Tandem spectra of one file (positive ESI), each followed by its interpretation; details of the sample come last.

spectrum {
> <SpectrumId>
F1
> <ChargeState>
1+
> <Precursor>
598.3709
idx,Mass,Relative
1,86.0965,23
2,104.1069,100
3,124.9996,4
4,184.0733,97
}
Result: C28H57NO10P+; most likely C28H56NO10P as [M+H]+. No structure assigned. Class: Glycerophospholipids. Retention 4.2 min.
Peak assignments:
- 86.0965 C5H12N+
- 104.1069 C5H14NO+
- 184.0733 C5H15NO4P+

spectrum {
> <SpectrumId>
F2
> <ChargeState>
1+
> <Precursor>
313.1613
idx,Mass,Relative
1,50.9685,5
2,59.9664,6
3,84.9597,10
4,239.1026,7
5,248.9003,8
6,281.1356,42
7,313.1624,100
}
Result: Tentative composition C14H26NaO6+. Retention 3.9 min.
Peak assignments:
- 281.1356 C13H22NaO5+ (loss of CH4O)
- 313.1624 precursor

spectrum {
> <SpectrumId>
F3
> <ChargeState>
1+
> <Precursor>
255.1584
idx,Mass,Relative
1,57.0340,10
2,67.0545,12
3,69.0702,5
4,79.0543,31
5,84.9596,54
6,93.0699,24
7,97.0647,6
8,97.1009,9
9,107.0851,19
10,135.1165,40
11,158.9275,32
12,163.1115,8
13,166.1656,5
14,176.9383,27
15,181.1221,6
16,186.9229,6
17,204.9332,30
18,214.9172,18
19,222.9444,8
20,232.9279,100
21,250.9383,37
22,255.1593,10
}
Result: Composition C14H23O4+; not identified further. A better scan would help confirm this. Some main peaks are unassigned, so the spectrum may be mixed. Retention 4.0 min.

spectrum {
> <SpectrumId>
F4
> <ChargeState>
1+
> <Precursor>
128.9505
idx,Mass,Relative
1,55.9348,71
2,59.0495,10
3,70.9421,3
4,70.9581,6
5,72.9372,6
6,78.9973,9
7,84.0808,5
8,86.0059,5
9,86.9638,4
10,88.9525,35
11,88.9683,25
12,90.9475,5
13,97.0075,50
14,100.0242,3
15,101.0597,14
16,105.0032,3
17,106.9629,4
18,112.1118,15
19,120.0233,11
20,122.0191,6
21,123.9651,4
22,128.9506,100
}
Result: Likely inorganic or metal-containing ion. Retention 3.9 min.

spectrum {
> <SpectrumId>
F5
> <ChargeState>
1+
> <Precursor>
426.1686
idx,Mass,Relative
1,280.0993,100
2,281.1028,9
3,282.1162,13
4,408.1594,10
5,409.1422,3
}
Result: Tentative composition C19H28N3O6S+. Retention 4.0 min.
Peak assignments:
- 280.0993 C14H18NO3S+
- 282.1162 C14H20NO3S+
- 408.1594 C19H26N3O5S+ (loss of H2O)
Ranked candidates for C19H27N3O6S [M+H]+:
- NC(CCC(=O)NC(CSCCCc1ccccc1)C(=O)NCC(=O)O)C(=O)O: 0.18
- something else: 0.82

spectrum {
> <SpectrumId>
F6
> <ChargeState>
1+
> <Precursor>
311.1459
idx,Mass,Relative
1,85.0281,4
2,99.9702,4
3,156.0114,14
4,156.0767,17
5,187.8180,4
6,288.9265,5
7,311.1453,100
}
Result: The ion at 156.0767 would be the monomer if this is a proton-bound dimer. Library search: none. Formula: undetermined. Small ions: 156.0767 C6H10N3O2+, 85.0281 C4H5O2+. Retention 4.0 min.

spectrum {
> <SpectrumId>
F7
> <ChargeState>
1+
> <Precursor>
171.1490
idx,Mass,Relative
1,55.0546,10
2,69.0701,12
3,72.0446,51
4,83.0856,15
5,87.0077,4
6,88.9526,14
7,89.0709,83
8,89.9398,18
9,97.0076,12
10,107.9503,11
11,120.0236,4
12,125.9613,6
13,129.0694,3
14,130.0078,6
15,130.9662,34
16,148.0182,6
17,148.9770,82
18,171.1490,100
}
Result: [M+H]+ of C9H18N2O; best candidate, uncertain: 3-Cyclohexyl-1,1-dimethylurea, CN(C)C(=O)NC1CCCCC1. Retention 4.2 min.
Peak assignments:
- 55.0546 C4H7+
- 69.0701 C5H9+
- 72.0446 C3H6NO+ (loss of C6H13N)
- 83.0856 C6H11+ (loss of C3H8N2O)
- 89.0709 C3H9N2O+ (loss of C6H10)
- 171.1490 precursor
Ranked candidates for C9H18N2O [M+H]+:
- 3-Cyclohexyl-1,1-dimethylurea, CN(C)C(=O)NC1CCCCC1: 0.60
- something else: 0.40

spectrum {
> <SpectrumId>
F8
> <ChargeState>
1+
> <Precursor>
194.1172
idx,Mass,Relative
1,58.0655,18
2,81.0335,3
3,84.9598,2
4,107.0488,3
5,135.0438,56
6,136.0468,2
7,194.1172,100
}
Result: [M]+ of C11H16NO2; best candidate, uncertain: (4-carboxyphenyl)methyl-trimethylazanium, C[N+](C)(C)Cc1ccc(C(=O)O)cc1. Retention 4.1 min.
Peak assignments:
- 58.0655 C3H8N+
- 81.0335 C5H5O+
- 107.0488 C7H7O+ (loss of C4H9NO)
- 135.0438 C8H7O2+ (loss of C3H9N)
- 194.1172 precursor
Ranked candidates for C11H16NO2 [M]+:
- (4-carboxyphenyl)methyl-trimethylazanium, C[N+](C)(C)Cc1ccc(C(=O)O)cc1: 0.57
- (3-carboxyphenyl)methyl-trimethylazanium, C[N+](C)(C)Cc1cccc(C(=O)O)c1: 0.06
- something else: 0.37

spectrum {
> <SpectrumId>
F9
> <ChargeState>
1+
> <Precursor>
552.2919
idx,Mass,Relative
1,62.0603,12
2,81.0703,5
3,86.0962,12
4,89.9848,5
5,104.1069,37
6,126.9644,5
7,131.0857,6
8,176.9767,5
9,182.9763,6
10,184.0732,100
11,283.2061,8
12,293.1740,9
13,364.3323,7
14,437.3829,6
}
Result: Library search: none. Formula: undetermined. Small ions: 131.0857 C10H11+, 104.1069 C5H14NO+, 86.0962 C5H12N+, 81.0703 C6H9+, 62.0603 C2H8NO+. Retention 3.9 min.

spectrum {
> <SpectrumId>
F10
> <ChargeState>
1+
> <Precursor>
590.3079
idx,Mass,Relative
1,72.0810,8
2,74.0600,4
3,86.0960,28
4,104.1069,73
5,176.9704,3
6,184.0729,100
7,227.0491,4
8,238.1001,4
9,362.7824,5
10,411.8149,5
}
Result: Tentative composition C28H49NO10P+. Retention 4.1 min.
Peak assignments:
- 72.0810 C4H10N+
- 86.0960 C5H12N+
- 104.1069 C5H14NO+
- 184.0729 C5H15NO4P+

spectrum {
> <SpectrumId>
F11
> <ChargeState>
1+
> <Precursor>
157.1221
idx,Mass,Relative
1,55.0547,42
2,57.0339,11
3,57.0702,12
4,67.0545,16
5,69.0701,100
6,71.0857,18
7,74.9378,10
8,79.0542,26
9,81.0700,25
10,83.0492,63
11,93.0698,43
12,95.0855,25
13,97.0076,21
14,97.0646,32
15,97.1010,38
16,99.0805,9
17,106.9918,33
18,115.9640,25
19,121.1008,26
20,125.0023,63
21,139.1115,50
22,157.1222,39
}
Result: C9H17O2+; most likely C9H16O2 as [M+H]+. No structure assigned. Retention 4.1 min.
Peak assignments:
- 55.0547 C4H7+
- 57.0339 C3H5O+
- 57.0702 C4H9+
- 67.0545 C5H7+ (loss of C4H10O2)
- 69.0701 C5H9+ (loss of C4H8O2)
- 71.0857 C5H11+ (loss of C4H6O2)
- 79.0542 C6H7+ (loss of C3H10O2)
- 81.0700 C6H9+ (loss of C3H8O2)
- 83.0492 C5H7O+ (loss of C4H10O)
- 93.0698 C7H9+ (loss of C2H8O2)
- 95.0855 C7H11+ (loss of C2H6O2)
- 97.0646 C6H9O+ (loss of C3H8O)
- 97.1010 C7H13+ (loss of C2H4O2)
- 99.0805 C6H11O+ (loss of C3H6O)
- 121.1008 C9H13+ (loss of 2 H2O)
- 139.1115 C9H15O+ (loss of H2O)
- 157.1222 precursor
Ranked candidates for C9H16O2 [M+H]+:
- Delta-nonalactone, CCCCC1CCCC(=O)O1: 0.10
- something else: 0.90

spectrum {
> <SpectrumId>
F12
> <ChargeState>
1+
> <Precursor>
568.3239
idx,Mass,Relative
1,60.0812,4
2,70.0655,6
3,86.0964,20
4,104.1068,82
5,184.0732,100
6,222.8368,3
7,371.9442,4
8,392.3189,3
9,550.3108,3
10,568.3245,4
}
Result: Tentatively the lipid PC 18:1;O2 (C26H50NO10P, [M+H]+). Retention 3.9 min.
Peak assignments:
- 70.0655 C4H8N+
- 86.0964 C5H12N+
- 104.1068 C5H14NO+
- 184.0732 C5H15NO4P+
- 568.3245 precursor

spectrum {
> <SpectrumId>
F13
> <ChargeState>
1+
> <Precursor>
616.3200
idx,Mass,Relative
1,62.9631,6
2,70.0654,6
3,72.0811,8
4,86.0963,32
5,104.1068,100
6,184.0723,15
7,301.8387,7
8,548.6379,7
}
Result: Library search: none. Ranked ion formulas (unconfirmed): C28H52NNaO10P+ 0.20. Small ions: 104.1068 C5H14NO+, 86.0963 C5H12N+, 72.0811 C4H10N+, 70.0654 C4H8N+. Retention 4.0 min.

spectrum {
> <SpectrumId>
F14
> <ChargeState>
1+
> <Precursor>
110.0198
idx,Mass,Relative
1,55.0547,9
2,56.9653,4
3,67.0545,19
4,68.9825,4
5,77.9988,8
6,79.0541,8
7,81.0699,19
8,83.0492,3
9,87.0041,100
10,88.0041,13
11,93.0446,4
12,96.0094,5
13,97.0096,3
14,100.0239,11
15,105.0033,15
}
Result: Likely magnesium adduct ion: MgC2H4N3O+. A better scan would help confirm this. Retention 4.0 min.

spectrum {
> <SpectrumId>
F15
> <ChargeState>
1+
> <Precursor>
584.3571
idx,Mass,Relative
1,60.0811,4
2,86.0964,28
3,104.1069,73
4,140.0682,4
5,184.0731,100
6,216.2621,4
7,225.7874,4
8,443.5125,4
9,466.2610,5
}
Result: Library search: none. Formula: undetermined. Small ions: 104.1069 C5H14NO+, 86.0964 C5H12N+. Retention 4.1 min.

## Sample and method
Sample origin: Mus musculus
Mass spectrometer: Q Exactive
Preparation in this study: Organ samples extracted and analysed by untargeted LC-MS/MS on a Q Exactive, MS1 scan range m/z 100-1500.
Sex: female
Material: thymus
Title: ABX 3D Mouse Plates 22-28
Repository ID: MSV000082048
